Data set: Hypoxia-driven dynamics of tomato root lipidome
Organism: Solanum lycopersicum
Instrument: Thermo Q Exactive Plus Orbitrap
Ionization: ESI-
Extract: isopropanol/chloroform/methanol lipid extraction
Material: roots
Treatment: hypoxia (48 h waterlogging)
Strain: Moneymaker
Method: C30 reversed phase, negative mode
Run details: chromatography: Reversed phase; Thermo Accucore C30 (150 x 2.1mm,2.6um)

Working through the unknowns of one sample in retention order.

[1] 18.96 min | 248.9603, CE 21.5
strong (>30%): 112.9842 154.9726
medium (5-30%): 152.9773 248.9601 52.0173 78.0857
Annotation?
Reads as inorganic or metal-containing ion. Estimated probability 0.80.

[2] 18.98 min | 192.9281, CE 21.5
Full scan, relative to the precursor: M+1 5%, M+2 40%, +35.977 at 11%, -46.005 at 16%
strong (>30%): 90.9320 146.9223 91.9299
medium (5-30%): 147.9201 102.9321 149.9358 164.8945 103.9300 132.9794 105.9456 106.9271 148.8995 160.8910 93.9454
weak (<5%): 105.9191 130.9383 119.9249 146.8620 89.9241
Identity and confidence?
Reads as inorganic or metal-containing ion. Estimated probability 0.80.

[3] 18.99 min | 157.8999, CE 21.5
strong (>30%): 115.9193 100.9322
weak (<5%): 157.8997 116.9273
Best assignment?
Reads as inorganic or metal-containing ion. Estimated probability 0.80.

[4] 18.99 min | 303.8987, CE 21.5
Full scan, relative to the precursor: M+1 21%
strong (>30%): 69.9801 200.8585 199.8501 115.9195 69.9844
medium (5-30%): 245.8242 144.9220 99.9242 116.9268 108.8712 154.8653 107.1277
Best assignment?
Reads as inorganic or metal-containing ion. Estimated probability 0.80.

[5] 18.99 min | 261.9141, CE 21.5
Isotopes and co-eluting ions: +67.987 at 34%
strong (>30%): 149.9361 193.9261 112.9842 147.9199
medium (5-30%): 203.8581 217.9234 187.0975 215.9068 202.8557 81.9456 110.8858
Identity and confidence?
Reads as inorganic or metal-containing ion. Estimated probability 0.80.

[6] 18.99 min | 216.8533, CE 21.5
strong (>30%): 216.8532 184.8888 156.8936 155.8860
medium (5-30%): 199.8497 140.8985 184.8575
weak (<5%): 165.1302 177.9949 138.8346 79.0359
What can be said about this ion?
Reads as inorganic or metal-containing ion. Estimated probability 0.80. The spectrum may be mixed.

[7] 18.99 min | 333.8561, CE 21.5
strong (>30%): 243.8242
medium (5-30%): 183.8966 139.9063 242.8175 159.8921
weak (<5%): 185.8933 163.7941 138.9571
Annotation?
Reads as inorganic or metal-containing ion. A better scan would help confirm this. Estimated probability 0.78.

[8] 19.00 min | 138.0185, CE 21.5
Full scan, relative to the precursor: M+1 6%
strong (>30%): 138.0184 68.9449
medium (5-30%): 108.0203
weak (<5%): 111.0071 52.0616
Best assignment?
Reads as inorganic or metal-containing ion. Estimated probability 0.80.

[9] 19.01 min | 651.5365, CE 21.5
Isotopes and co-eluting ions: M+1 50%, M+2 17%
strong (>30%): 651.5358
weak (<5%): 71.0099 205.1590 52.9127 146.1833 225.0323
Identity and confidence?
Best ion formula, uncertain: C43H71O4-. A better scan would help confirm this.

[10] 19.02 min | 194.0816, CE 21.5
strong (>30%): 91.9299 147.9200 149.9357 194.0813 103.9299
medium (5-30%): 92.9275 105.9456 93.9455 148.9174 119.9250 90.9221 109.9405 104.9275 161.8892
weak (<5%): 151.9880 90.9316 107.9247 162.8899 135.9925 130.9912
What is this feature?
Reads as inorganic or metal-containing ion. Estimated probability 0.80. The spectrum may be mixed.

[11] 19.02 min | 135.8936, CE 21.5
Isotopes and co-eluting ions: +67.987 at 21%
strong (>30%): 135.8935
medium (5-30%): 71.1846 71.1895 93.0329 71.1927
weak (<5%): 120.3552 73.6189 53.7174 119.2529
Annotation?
Reads as inorganic or metal-containing ion. A better scan would help confirm this. Estimated probability 0.78.

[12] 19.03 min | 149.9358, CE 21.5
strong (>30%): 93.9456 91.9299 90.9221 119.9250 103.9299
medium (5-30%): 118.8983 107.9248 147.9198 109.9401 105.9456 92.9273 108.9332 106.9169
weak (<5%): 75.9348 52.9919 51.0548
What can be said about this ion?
Reads as inorganic or metal-containing ion. Estimated probability 0.80.

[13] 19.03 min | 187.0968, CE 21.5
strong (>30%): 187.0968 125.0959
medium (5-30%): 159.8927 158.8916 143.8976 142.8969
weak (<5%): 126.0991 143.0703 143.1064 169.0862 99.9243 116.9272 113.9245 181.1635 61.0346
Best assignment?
Reads as inorganic or metal-containing ion. A better scan would help confirm this. Estimated probability 0.78.

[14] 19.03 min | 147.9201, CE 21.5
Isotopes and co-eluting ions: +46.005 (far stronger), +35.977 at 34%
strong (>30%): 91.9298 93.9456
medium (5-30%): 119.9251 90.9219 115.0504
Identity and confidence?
Reads as inorganic or metal-containing ion. A better scan would help confirm this. Estimated probability 0.78.

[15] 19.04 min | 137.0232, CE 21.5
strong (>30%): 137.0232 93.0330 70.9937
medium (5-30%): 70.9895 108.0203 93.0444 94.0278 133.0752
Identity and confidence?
Losses from the precursor: CO2 to 93.0330. No confident formula. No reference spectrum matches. The spectrum may be mixed.
